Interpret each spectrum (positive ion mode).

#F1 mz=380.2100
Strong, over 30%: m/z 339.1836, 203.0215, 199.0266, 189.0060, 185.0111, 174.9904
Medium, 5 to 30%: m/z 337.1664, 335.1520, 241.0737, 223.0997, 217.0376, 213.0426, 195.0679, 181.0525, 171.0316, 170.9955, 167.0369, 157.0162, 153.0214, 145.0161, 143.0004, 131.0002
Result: Reads as metal adduct ion. (p = 0.87). Retention time: 8.3 min.

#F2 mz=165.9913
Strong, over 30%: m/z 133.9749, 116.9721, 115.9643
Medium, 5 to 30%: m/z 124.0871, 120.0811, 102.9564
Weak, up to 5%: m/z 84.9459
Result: Reads as inorganic or metal-containing ion. (p = 0.80). Retention time: 8.3 min.

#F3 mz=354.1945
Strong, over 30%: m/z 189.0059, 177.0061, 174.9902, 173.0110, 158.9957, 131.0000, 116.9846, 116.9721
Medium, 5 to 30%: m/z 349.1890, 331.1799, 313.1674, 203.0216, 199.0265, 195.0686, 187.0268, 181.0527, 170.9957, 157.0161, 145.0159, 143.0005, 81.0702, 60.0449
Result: Low-mass fragments fit 81.0702 C6H9+, 60.0449 C2H6NO+. Retention time: 8.2 min.

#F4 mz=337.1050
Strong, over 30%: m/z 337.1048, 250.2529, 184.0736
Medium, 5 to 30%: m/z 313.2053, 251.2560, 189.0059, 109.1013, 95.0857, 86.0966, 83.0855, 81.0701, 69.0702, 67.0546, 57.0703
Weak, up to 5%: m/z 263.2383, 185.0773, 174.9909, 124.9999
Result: Low-mass fragments fit 109.1013 C8H13+, 95.0857 C7H11+, 86.0966 C5H12N+, 83.0855 C6H11+, 81.0701 C6H9+, 69.0702 C5H9+, 67.0546 C5H7+, 57.0703 C4H9+. Retention time: 8.2 min.

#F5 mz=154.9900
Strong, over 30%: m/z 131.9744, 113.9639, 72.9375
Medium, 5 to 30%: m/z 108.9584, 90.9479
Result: Reads as inorganic or metal-containing ion. (p = 0.80). Retention time: 8.4 min.

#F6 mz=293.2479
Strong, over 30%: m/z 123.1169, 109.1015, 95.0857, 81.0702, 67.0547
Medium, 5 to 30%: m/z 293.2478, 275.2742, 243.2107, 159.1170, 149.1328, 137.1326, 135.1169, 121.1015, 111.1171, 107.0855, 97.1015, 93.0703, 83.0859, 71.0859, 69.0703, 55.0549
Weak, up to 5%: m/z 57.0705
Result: Tentatively the lipid FA 18:3 methyl ester (C19H32O2, [M+H]+). (p = 0.53). Retention time: 8.4 min.
Peak formulas, by exact mass: 55.0549 C4H7+; 57.0705 C4H9+; 67.0547 C5H7+; 69.0703 C5H9+; 71.0859 C5H11+; 81.0702 C6H9+; 83.0859 C6H11+; 93.0703 C7H9+; 95.0857 C7H11+; 97.1015 C7H13+; 107.0855 C8H11+; 109.1015 C8H13+; 111.1171 C8H15+; 121.1015 C9H13+; 123.1169 C9H15+; 135.1169 C10H15+; 137.1326 C10H17+; 149.1328 C11H17+; 159.1170 C12H15+; 243.2107 C18H27+ (CH6O2 lost); 293.2478 C19H33O2+ precursor

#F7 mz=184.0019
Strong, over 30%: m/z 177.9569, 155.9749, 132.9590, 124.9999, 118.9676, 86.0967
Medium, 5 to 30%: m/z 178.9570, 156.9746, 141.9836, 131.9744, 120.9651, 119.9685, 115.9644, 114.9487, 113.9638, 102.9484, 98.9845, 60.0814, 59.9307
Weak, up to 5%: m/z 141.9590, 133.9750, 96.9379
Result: Reads as inorganic or metal-containing ion. (p = 0.80). Retention time: 8.2 min.

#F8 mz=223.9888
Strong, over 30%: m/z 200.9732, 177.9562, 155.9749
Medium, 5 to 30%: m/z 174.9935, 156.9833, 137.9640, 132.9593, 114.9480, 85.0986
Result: Reads as inorganic or metal-containing ion. (p = 0.80). Retention time: 8.1 min.

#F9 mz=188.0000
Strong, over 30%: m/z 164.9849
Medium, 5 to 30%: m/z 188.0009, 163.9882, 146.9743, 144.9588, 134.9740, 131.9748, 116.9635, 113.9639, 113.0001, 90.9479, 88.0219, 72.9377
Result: Reads as inorganic or metal-containing ion. (p = 0.80). Retention time: 8.0 min.

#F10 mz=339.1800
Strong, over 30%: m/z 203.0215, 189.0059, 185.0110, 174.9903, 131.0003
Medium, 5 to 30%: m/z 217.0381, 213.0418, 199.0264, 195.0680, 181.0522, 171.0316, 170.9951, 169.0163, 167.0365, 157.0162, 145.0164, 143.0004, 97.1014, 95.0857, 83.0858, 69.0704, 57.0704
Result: Ion formula probably C18H27O6+. The call may need more than this one scan. Some main peaks are unassigned, so the spectrum may be mixed. Retention time: 8.3 min.

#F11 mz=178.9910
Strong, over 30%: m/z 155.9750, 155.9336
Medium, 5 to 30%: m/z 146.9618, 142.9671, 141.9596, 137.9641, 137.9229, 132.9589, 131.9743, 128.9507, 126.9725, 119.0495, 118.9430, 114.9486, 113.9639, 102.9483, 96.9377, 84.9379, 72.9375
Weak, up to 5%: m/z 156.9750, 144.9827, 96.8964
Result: Reads as inorganic or metal-containing ion. (p = 0.80). Retention time: 8.2 min.

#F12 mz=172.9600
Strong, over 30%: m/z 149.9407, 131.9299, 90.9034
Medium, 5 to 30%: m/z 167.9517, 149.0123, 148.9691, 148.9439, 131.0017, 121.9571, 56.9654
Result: Reads as inorganic or metal-containing ion. (p = 0.80). Retention time: 8.0 min.

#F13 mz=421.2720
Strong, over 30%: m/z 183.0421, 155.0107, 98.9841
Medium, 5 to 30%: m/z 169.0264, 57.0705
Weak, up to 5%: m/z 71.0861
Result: Ion formula probably C21H42O6P+. (p = 0.58). Retention time: 7.9 min.
Peak formulas, by exact mass: 57.0705 C4H9+; 71.0861 C5H11+; 98.9841 H4O4P+; 155.0107 C3H8O5P+; 169.0264 C4H10O5P+; 183.0421 C5H12O5P+

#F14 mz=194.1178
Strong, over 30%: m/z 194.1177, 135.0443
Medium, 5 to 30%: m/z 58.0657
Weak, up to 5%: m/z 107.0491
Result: [M]+ of C11H16NO2; best candidate, uncertain: (4-carboxyphenyl)methyl-trimethylazanium, C[N+](C)(C)Cc1ccc(C(=O)O)cc1. (p = 0.58). Retention time: 8.0 min.
Structure candidates for C11H16NO2 [M]+, most likely first: (4-carboxyphenyl)methyl-trimethylazanium, C[N+](C)(C)Cc1ccc(C(=O)O)cc1, p=58%; (3-carboxyphenyl)methyl-trimethylazanium, C[N+](C)(C)Cc1cccc(C(=O)O)c1, p=6%; something else, p=36%
Peak formulas, by exact mass: 58.0657 C3H8N+; 107.0491 C7H7O+ (C4H9NO lost); 135.0443 C8H7O2+ (C3H9N lost); 194.1177 C11H16NO2+ precursor

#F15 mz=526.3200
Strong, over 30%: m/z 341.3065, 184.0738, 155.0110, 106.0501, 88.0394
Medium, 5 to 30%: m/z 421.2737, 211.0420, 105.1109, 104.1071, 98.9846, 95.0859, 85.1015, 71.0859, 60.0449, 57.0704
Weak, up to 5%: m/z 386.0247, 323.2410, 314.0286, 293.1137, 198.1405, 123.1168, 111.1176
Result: Low-mass fragments fit 106.0501 C3H8NO3+, 104.1071 C5H14NO+, 95.0859 C7H11+, 88.0394 C3H6NO2+, 85.1015 C6H13+, 71.0859 C5H11+, 60.0449 C2H6NO+, 57.0704 C4H9+. Possible markers: 104.1071 (choline). Retention time: 8.3 min.

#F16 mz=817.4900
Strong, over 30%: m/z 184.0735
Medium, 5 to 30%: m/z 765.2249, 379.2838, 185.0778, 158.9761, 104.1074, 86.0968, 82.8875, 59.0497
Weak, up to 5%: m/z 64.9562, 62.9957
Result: Low-mass fragments fit 104.1074 C5H14NO+, 86.0968 C5H12N+, 59.0497 C3H7O+. Retention time: 7.9 min.

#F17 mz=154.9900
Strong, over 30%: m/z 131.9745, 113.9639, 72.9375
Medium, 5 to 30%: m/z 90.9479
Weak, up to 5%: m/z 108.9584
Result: Reads as inorganic or metal-containing ion. (p = 0.80). Retention time: 7.9 min.

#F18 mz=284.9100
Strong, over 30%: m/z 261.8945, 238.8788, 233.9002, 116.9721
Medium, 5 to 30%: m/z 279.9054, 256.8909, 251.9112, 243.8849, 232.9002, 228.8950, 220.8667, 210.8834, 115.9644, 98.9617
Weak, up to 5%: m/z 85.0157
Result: Reads as inorganic or metal-containing ion. (p = 0.80). Retention time: 8.2 min.

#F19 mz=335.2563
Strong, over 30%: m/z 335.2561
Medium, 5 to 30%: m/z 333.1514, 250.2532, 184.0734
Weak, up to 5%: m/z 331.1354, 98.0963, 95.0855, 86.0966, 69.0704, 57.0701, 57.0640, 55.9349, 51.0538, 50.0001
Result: Low-mass fragments fit 98.0963 C6H12N+, 95.0855 C7H11+, 86.0966 C5H12N+, 69.0704 C5H9+, 57.0701 C4H9+. Retention time: 8.1 min.

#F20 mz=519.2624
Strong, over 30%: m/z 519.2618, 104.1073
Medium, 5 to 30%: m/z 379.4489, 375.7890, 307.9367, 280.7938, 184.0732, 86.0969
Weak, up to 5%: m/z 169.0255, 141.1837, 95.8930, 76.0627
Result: Low-mass fragments fit 104.1073 C5H14NO+, 86.0969 C5H12N+. Possible markers: 104.1073 (choline). Retention time: 8.2 min.

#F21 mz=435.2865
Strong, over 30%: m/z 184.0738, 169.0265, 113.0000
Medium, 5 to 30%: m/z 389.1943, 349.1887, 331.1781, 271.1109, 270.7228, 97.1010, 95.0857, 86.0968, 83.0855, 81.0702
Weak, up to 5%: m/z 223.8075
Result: Low-mass fragments fit 97.1010 C7H13+, 95.0857 C7H11+, 86.0968 C5H12N+, 83.0855 C6H11+, 81.0702 C6H9+. Tentative formulas, best first: C22H44O6P+ (63% of fragment height). Retention time: 8.2 min.

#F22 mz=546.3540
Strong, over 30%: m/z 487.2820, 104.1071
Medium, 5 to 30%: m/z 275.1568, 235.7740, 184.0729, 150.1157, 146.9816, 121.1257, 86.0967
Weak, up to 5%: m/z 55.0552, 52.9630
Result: Tentatively the lipid LPC 18:0 (C26H54NO7P, [M+Na]+). (p = 0.60). Retention time: 7.9 min.
Peak formulas, by exact mass: 55.0552 C4H7+; 86.0967 C5H12N+; 104.1071 C5H14NO+; 146.9816 C2H5NaO4P+; 487.2820 C23H45NaO7P+ (C3H9N lost)

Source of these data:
Source: Mus musculus
Mass spectrometer: Q Exactive
Preparation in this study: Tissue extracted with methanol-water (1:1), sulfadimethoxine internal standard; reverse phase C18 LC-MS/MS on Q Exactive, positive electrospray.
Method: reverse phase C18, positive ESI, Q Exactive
Extract: methanol-water (1:1)
Material: jejunum
Dataset: ABX 3D Mouse Plates 1-16
